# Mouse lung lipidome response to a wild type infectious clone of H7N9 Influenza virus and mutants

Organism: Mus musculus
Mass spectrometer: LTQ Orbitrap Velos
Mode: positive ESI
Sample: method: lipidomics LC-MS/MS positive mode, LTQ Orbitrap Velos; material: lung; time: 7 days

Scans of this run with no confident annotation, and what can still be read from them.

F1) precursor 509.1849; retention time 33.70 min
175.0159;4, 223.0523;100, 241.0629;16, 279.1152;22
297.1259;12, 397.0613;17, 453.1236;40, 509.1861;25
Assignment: Reads as metal adduct ion.

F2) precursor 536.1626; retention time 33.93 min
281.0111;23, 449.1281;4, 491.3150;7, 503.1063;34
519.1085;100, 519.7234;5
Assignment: Reads as siloxane background ion. A better scan would help confirm this.

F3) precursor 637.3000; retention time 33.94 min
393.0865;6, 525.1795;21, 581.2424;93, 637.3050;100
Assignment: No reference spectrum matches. Formula candidates: C33H49O10S+ (score 0.08, explains 100%).

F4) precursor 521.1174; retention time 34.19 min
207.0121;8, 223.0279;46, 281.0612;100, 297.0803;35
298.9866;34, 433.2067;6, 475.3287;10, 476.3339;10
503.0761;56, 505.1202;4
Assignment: Reads as siloxane background ion. A better scan would help confirm this.

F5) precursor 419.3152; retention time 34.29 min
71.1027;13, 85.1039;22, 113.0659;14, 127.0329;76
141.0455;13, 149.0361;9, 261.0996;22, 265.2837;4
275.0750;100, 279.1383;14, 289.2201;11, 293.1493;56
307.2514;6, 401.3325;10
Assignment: Composition C26H43O4+; not identified further. A better scan would help confirm this. Some main peaks are unassigned, so the spectrum may be mixed.

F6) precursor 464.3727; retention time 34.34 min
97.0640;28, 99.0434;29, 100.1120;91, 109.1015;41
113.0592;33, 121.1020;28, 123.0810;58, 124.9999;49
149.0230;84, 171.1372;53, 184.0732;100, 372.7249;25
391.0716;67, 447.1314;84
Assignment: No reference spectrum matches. No formula scored well. Low-mass fragments fit 123.0810 C8H11O+, 121.1020 C9H13+, 109.1015 C8H13+, 100.1120 C6H14N+.

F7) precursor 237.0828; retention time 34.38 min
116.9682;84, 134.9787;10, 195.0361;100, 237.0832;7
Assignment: Reads as calcium adduct ion (CaC8H21O3S+).

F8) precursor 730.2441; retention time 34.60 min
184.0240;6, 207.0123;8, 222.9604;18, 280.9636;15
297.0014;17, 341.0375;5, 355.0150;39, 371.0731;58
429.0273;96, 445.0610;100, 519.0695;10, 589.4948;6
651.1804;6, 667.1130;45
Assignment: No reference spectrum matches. Formula candidates: C25H50NO19P2+ (score 0.11, explains 82%).

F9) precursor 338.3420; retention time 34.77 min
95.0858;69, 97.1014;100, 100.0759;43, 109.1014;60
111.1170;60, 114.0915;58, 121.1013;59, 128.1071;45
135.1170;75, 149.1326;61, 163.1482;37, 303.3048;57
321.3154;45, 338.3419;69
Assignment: Ion C22H44NO+, likely [M+H]+ of C22H43NO; structure open.
Assigned peaks: 95.0858 = C7H11+ | 97.1014 = C7H13+ | 100.0759 = C5H10NO+ | 109.1014 = C8H13+ | 111.1170 = C8H15+ | 114.0915 = C6H12NO+ | 121.1013 = C9H13+ | 128.1071 = C7H14NO+ | 135.1170 = C10H15+ | 149.1326 = C11H17+ | 163.1482 = C12H19+ | 303.3048 = C22H39+ | 321.3154 = C22H41O+ | 338.3419 = C22H44NO+ precursor

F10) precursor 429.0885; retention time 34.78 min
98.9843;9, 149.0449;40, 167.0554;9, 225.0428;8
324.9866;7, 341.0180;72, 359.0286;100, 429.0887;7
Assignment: Reads as siloxane background ion.

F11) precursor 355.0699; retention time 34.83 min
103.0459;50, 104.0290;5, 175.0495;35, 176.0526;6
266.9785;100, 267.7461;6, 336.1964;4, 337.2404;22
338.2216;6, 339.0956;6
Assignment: Reads as siloxane background ion. A better scan would help confirm this.

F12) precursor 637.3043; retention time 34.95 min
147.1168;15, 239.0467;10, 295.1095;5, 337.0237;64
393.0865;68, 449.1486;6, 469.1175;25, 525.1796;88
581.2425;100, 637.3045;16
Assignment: Ion formula probably C33H51O8P2+.
Assigned peaks: 147.1168 = C11H15+ | 239.0467 = C11H12O4P+ | 295.1095 = C15H20O4P+ | 337.0237 = C11H15O8P2+ | 393.0865 = C15H23O8P2+ | 449.1486 = C19H31O8P2+ | 469.1175 = C21H27O8P2+ | 525.1796 = C25H35O8P2+ | 581.2425 = C29H43O8P2+ | 637.3045 = C33H51O8P2+ precursor
Chance of each structure for C33H50O8P2 [M+H]+: 0.28 CC(C)(C)c1ccc(OP2(=O)OCC3(CO2)COP(=O)(Oc2ccc(C(C)(C)C)cc2C(C)(C)C)OC3)c(C(C)(C)C)c1 | 0.72 something else

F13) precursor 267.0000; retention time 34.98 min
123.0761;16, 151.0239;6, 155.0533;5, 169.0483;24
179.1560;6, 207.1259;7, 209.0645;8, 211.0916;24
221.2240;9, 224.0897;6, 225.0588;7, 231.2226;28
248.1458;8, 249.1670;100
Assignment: Reads as inorganic or metal-containing ion. A better scan would help confirm this.

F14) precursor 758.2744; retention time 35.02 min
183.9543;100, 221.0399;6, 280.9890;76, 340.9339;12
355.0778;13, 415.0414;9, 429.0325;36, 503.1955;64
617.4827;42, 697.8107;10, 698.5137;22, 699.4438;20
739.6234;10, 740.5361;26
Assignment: Reads as siloxane background ion. A better scan would help confirm this.

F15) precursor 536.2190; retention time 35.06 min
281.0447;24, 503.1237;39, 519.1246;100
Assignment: Reads as siloxane background ion. A better scan would help confirm this.

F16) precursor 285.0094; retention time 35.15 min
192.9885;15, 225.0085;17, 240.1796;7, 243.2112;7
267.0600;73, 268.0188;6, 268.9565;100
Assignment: Reads as inorganic or metal-containing ion. A better scan would help confirm this.

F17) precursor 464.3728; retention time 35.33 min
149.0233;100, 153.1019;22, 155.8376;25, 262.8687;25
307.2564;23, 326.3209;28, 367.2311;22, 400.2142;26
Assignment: Ion formula probably C28H50NO4+.

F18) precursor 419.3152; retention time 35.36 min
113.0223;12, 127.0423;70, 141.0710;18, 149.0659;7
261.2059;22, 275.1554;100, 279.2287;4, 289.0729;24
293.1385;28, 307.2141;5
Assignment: Composition C26H43O4+; not identified further. A better scan would help confirm this. Some main peaks are unassigned, so the spectrum may be mixed.

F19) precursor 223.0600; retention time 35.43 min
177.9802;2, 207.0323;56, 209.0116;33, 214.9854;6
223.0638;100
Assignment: Reads as siloxane background ion.

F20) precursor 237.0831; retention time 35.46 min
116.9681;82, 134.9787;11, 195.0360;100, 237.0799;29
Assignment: Reads as calcium adduct ion (CaC8H21O3S+).

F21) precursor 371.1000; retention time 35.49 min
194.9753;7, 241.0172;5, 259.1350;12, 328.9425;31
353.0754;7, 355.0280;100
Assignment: Reads as siloxane background ion. A better scan would help confirm this.

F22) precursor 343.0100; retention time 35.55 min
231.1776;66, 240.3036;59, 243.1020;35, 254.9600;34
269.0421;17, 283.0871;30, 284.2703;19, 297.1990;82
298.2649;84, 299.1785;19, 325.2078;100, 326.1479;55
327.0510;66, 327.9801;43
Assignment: Reads as inorganic or metal-containing ion. A better scan would help confirm this.

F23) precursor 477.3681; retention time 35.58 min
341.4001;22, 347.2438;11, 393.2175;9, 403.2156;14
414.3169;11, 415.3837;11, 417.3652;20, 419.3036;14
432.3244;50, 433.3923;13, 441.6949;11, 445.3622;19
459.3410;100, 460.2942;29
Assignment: Ion formula probably C28H49N2O4+. A better scan would help confirm this. Some main peaks are unassigned, so the spectrum may be mixed.

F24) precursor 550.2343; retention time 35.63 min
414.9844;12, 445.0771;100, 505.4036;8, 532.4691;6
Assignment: Reads as siloxane background ion. A better scan would help confirm this.

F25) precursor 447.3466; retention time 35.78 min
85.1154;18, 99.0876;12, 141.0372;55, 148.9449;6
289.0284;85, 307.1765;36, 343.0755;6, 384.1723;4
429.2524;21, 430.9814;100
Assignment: Ion formula probably C28H47O4+. A better scan would help confirm this. Some main peaks are unassigned, so the spectrum may be mixed.

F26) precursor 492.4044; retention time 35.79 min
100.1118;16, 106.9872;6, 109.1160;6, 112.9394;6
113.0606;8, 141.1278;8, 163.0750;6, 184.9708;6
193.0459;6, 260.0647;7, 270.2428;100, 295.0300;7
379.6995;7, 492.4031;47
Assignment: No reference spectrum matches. Formula candidates: C30H54NO4+ (score 0.56, explains 41%). The first would be C30H53NO4 as [M+H]+. Under C30H54NO4+: main product ions: 270.2428 C16H32NO2+, 163.0750 C10H11O2+, 141.1278 C9H17O+, 113.0606 C6H9O2+, 100.1118 C6H14N+.

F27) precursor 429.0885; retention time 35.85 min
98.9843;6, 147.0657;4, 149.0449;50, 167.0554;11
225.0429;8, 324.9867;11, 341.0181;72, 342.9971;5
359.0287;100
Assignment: Reads as siloxane background ion.

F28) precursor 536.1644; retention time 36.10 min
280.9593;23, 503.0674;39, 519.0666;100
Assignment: Reads as siloxane background ion. A better scan would help confirm this.

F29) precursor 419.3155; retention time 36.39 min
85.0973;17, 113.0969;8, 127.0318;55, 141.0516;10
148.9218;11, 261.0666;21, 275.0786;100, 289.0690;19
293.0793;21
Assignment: Composition C26H43O4+; not identified further. A better scan would help confirm this. Some main peaks are unassigned, so the spectrum may be mixed.
